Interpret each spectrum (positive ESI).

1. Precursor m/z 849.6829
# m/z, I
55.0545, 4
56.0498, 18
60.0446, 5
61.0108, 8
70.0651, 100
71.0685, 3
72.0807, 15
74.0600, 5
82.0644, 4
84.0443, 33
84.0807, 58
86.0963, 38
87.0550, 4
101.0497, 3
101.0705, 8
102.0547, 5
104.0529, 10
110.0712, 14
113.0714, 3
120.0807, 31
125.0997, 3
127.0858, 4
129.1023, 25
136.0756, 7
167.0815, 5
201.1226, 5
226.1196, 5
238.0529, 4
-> Fragments with one fitting formula: 167.0815 C8H11N2O2+, 136.0756 C8H10NO+, 110.0712 C5H8N3+, 101.0705 C4H9N2O+, 86.0963 C5H12N+, 84.0807 C5H10N+, 84.0443 C4H6NO+, 72.0807 C4H10N+, 70.0651 C4H8N+, 60.0446 C2H6NO+, 56.0498 C3H6N+. Possible markers: 86.0963 (leucine or isoleucine immonium), 84.0807 (lysine or pipecolate immonium), 84.0443 (glutamate or glutamine fragment). Retention time: 278 s.

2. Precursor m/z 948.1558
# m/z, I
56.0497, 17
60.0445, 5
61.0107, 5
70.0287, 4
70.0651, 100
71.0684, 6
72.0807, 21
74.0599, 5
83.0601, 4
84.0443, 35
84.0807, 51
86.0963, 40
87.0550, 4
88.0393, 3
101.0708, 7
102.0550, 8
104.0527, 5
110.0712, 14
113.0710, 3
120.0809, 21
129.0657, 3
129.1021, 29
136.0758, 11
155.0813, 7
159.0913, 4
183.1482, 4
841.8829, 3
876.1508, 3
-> Fragments with one fitting formula: 155.0813 C7H11N2O2+, 136.0758 C8H10NO+, 110.0712 C5H8N3+, 102.0550 C4H8NO2+, 101.0708 C4H9N2O+, 86.0963 C5H12N+, 84.0807 C5H10N+, 84.0443 C4H6NO+, 74.0599 C3H8NO+, 72.0807 C4H10N+, 70.0651 C4H8N+, 56.0497 C3H6N+. Possible markers: 86.0963 (leucine or isoleucine immonium), 84.0807 (lysine or pipecolate immonium), 84.0443 (glutamate or glutamine fragment). Retention time: 279 s.

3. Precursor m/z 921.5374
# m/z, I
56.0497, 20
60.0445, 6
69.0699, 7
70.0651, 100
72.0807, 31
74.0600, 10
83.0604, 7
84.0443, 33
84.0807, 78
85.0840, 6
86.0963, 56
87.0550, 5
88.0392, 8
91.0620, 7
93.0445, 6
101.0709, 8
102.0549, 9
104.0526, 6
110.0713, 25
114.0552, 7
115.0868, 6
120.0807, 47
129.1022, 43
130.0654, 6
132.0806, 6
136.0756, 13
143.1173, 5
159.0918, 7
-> Fragments with one fitting formula: 159.0918 C10H11N2+, 136.0756 C8H10NO+, 132.0806 C9H10N+, 130.0654 C9H8N+, 115.0868 C5H11N2O+, 114.0552 C5H8NO2+, 110.0713 C5H8N3+, 102.0549 C4H8NO2+, 101.0709 C4H9N2O+, 93.0445 C5H5N2+, 88.0392 C3H6NO2+, 87.0550 C3H7N2O+, 86.0963 C5H12N+, 84.0807 C5H10N+, 84.0443 C4H6NO+, 83.0604 C4H7N2+, 74.0600 C3H8NO+, 72.0807 C4H10N+, 70.0651 C4H8N+, 69.0699 C5H9+, 60.0445 C2H6NO+, 56.0497 C3H6N+. Possible markers: 110.0713 (histidine immonium), 86.0963 (leucine or isoleucine immonium), 84.0807 (lysine or pipecolate immonium). Retention time: 279 s.

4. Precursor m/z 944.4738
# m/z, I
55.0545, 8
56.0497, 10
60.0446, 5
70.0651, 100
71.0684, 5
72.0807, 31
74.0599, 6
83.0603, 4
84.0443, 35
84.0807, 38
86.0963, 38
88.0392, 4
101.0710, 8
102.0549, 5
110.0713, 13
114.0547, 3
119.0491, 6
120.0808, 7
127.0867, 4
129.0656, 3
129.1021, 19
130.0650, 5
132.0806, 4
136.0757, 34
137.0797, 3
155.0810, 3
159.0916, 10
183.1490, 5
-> Fragments with one fitting formula: 159.0916 C10H11N2+, 136.0757 C8H10NO+, 130.0650 C9H8N+, 110.0713 C5H8N3+, 102.0549 C4H8NO2+, 101.0710 C4H9N2O+, 86.0963 C5H12N+, 84.0807 C5H10N+, 84.0443 C4H6NO+, 74.0599 C3H8NO+, 72.0807 C4H10N+, 70.0651 C4H8N+, 60.0446 C2H6NO+, 56.0497 C3H6N+, 55.0545 C4H7+. Possible markers: 136.0757 (tyrosine immonium), 86.0963 (leucine or isoleucine immonium), 84.0807 (lysine or pipecolate immonium). Retention time: 279 s.

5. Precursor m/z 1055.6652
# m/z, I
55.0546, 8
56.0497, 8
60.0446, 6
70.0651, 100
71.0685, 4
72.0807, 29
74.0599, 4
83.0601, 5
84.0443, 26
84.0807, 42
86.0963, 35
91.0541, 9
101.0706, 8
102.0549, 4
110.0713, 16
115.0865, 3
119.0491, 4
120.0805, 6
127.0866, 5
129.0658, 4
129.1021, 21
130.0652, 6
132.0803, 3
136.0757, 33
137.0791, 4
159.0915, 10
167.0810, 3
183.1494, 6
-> Fragments with one fitting formula: 159.0915 C10H11N2+, 136.0757 C8H10NO+, 130.0652 C9H8N+, 110.0713 C5H8N3+, 101.0706 C4H9N2O+, 91.0541 C7H7+, 86.0963 C5H12N+, 84.0807 C5H10N+, 84.0443 C4H6NO+, 72.0807 C4H10N+, 70.0651 C4H8N+, 60.0446 C2H6NO+, 56.0497 C3H6N+, 55.0546 C4H7+. Possible markers: 136.0757 (tyrosine immonium), 110.0713 (histidine immonium), 86.0963 (leucine or isoleucine immonium). Retention time: 280 s.

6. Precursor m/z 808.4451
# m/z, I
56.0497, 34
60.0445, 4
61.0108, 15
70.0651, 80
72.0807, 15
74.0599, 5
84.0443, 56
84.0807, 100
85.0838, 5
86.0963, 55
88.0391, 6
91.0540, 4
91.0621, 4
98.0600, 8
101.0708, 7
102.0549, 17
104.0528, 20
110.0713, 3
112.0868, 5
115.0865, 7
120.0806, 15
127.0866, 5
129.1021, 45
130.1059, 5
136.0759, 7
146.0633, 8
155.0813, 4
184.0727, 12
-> Tentative composition C38H62N7O12+. The call may need more than this one scan. Retention time: 280 s.
Fragment ions: m/z 56.0497 C3H6N+ | m/z 60.0445 C2H6NO+ | m/z 70.0651 C4H8N+ | m/z 72.0807 C4H10N+ | m/z 74.0599 C3H8NO+ | m/z 84.0443 C4H6NO+ | m/z 84.0807 C5H10N+ | m/z 86.0963 C5H12N+ | m/z 88.0391 C3H6NO2+ | m/z 98.0600 C5H8NO+ | m/z 101.0708 C4H9N2O+ | m/z 102.0549 C4H8NO2+ | m/z 112.0868 C5H10N3+ | m/z 115.0865 C5H11N2O+ | m/z 127.0866 C6H11N2O+ | m/z 136.0759 C8H10NO+ | m/z 155.0813 C7H11N2O2+ | m/z 184.0727 C9H12O4+•

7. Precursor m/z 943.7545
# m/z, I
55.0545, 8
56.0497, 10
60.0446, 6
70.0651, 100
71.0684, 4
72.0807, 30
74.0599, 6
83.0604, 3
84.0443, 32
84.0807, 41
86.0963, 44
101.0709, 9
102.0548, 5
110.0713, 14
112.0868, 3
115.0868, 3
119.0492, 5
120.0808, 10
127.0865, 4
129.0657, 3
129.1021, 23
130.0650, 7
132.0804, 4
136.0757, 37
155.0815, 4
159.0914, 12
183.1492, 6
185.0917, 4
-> Fragments with one fitting formula: 159.0914 C10H11N2+, 136.0757 C8H10NO+, 130.0650 C9H8N+, 110.0713 C5H8N3+, 102.0548 C4H8NO2+, 101.0709 C4H9N2O+, 86.0963 C5H12N+, 84.0807 C5H10N+, 84.0443 C4H6NO+, 74.0599 C3H8NO+, 72.0807 C4H10N+, 70.0651 C4H8N+, 60.0446 C2H6NO+, 56.0497 C3H6N+, 55.0545 C4H7+. Possible markers: 136.0757 (tyrosine immonium), 86.0963 (leucine or isoleucine immonium), 84.0807 (lysine or pipecolate immonium). Retention time: 280 s.

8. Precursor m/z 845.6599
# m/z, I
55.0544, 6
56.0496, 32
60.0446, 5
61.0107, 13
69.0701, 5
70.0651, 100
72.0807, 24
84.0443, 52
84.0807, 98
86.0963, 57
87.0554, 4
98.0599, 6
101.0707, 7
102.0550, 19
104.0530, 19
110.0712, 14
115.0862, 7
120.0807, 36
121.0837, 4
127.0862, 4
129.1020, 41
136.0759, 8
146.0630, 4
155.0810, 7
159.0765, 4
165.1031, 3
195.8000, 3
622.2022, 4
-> Fragments with one fitting formula: 155.0810 C7H11N2O2+, 136.0759 C8H10NO+, 115.0862 C5H11N2O+, 110.0712 C5H8N3+, 102.0550 C4H8NO2+, 101.0707 C4H9N2O+, 98.0599 C5H8NO+, 86.0963 C5H12N+, 84.0807 C5H10N+, 84.0443 C4H6NO+, 72.0807 C4H10N+, 70.0651 C4H8N+, 60.0446 C2H6NO+, 56.0496 C3H6N+, 55.0544 C4H7+. Possible markers: 86.0963 (leucine or isoleucine immonium), 84.0807 (lysine or pipecolate immonium), 84.0443 (glutamate or glutamine fragment). Retention time: 280 s.

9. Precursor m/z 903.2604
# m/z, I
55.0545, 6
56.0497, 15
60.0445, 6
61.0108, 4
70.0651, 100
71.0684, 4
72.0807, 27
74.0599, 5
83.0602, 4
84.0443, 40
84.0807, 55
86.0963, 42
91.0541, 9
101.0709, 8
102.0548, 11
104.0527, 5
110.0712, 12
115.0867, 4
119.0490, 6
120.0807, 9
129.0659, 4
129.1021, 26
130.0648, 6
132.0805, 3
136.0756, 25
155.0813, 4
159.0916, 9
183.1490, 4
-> Fragments with one fitting formula: 159.0916 C10H11N2+, 136.0756 C8H10NO+, 130.0648 C9H8N+, 110.0712 C5H8N3+, 102.0548 C4H8NO2+, 101.0709 C4H9N2O+, 91.0541 C7H7+, 86.0963 C5H12N+, 84.0807 C5H10N+, 84.0443 C4H6NO+, 72.0807 C4H10N+, 70.0651 C4H8N+, 60.0445 C2H6NO+, 56.0497 C3H6N+, 55.0545 C4H7+. Possible markers: 136.0756 (tyrosine immonium), 86.0963 (leucine or isoleucine immonium), 84.0807 (lysine or pipecolate immonium). Retention time: 281 s.

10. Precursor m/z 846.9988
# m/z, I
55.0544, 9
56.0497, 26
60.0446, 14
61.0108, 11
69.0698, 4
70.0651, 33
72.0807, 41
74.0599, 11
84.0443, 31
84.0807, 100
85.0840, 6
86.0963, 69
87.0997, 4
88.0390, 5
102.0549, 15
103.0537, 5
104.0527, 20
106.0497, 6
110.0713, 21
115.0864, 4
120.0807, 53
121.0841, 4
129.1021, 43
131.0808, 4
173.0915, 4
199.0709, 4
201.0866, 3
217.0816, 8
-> Fragments with one fitting formula: 110.0713 C5H8N3+, 106.0497 C3H8NO3+, 102.0549 C4H8NO2+, 86.0963 C5H12N+, 84.0807 C5H10N+, 84.0443 C4H6NO+, 74.0599 C3H8NO+, 72.0807 C4H10N+, 70.0651 C4H8N+, 60.0446 C2H6NO+, 56.0497 C3H6N+, 55.0544 C4H7+. Possible markers: 110.0713 (histidine immonium), 86.0963 (leucine or isoleucine immonium), 84.0807 (lysine or pipecolate immonium). Retention time: 282 s.

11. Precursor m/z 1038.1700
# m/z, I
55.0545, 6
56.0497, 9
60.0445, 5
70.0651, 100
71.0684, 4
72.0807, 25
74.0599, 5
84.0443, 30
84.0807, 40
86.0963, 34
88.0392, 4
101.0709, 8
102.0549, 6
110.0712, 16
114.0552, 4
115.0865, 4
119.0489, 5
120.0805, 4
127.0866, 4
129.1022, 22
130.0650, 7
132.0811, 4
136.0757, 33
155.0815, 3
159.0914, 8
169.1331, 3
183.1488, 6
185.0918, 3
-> Fragments with one fitting formula: 159.0914 C10H11N2+, 136.0757 C8H10NO+, 130.0650 C9H8N+, 110.0712 C5H8N3+, 102.0549 C4H8NO2+, 101.0709 C4H9N2O+, 86.0963 C5H12N+, 84.0807 C5H10N+, 84.0443 C4H6NO+, 74.0599 C3H8NO+, 72.0807 C4H10N+, 70.0651 C4H8N+, 60.0445 C2H6NO+, 56.0497 C3H6N+, 55.0545 C4H7+. Possible markers: 136.0757 (tyrosine immonium), 110.0712 (histidine immonium), 86.0963 (leucine or isoleucine immonium). Retention time: 282 s.

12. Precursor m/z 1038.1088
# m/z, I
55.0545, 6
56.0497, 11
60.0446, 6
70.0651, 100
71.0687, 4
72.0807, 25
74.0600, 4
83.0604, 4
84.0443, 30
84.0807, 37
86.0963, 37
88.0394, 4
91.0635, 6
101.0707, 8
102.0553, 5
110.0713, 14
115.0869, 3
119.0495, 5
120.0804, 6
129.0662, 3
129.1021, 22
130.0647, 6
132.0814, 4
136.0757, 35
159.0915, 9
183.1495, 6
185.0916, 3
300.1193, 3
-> Fragments with one fitting formula: 159.0915 C10H11N2+, 136.0757 C8H10NO+, 130.0647 C9H8N+, 110.0713 C5H8N3+, 102.0553 C4H8NO2+, 101.0707 C4H9N2O+, 86.0963 C5H12N+, 84.0807 C5H10N+, 84.0443 C4H6NO+, 72.0807 C4H10N+, 70.0651 C4H8N+, 60.0446 C2H6NO+, 56.0497 C3H6N+, 55.0545 C4H7+. Possible markers: 136.0757 (tyrosine immonium), 86.0963 (leucine or isoleucine immonium), 84.0807 (lysine or pipecolate immonium). Retention time: 283 s.

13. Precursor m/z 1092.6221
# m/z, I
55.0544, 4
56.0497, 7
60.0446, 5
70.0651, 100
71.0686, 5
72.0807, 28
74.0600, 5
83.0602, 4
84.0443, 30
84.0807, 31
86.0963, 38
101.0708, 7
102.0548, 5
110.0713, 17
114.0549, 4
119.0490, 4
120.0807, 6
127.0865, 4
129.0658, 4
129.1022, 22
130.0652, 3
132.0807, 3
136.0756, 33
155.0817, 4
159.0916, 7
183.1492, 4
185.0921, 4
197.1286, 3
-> Fragments with one fitting formula: 159.0916 C10H11N2+, 136.0756 C8H10NO+, 110.0713 C5H8N3+, 101.0708 C4H9N2O+, 86.0963 C5H12N+, 84.0807 C5H10N+, 84.0443 C4H6NO+, 72.0807 C4H10N+, 70.0651 C4H8N+, 60.0446 C2H6NO+, 56.0497 C3H6N+. Possible markers: 136.0756 (tyrosine immonium), 110.0713 (histidine immonium), 86.0963 (leucine or isoleucine immonium). Retention time: 284 s.

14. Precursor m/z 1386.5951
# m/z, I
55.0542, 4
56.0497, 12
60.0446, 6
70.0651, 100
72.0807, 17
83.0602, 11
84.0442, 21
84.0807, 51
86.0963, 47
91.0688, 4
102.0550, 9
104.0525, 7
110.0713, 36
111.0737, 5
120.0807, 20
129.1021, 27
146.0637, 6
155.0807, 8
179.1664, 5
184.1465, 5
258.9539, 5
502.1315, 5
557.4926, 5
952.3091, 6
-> Fragments with one fitting formula: 110.0713 C5H8N3+, 102.0550 C4H8NO2+, 86.0963 C5H12N+, 84.0807 C5H10N+, 84.0442 C4H6NO+, 83.0602 C4H7N2+, 72.0807 C4H10N+, 70.0651 C4H8N+, 60.0446 C2H6NO+, 56.0497 C3H6N+. Possible markers: 110.0713 (histidine immonium), 86.0963 (leucine or isoleucine immonium), 84.0807 (lysine or pipecolate immonium). Retention time: 284 s.

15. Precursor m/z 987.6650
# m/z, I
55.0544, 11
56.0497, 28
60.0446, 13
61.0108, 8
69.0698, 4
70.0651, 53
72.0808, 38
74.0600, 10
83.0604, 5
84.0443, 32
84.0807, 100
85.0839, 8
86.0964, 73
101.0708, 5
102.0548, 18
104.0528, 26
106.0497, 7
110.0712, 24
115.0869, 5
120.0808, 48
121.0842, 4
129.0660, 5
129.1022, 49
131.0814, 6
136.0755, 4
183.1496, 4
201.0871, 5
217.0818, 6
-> Fragments with one fitting formula: 131.0814 C5H11N2O2+, 115.0869 C5H11N2O+, 110.0712 C5H8N3+, 106.0497 C3H8NO3+, 102.0548 C4H8NO2+, 86.0964 C5H12N+, 84.0807 C5H10N+, 84.0443 C4H6NO+, 74.0600 C3H8NO+, 72.0808 C4H10N+, 70.0651 C4H8N+, 60.0446 C2H6NO+, 56.0497 C3H6N+, 55.0544 C4H7+. Possible markers: 110.0712 (histidine immonium), 86.0964 (leucine or isoleucine immonium), 84.0807 (lysine or pipecolate immonium). Retention time: 285 s.

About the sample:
Source: Mus musculus
MS platform: Q Exactive
Run details: extract: 70% methanol
Study: BAAT knockout mouse metabolome
Accession: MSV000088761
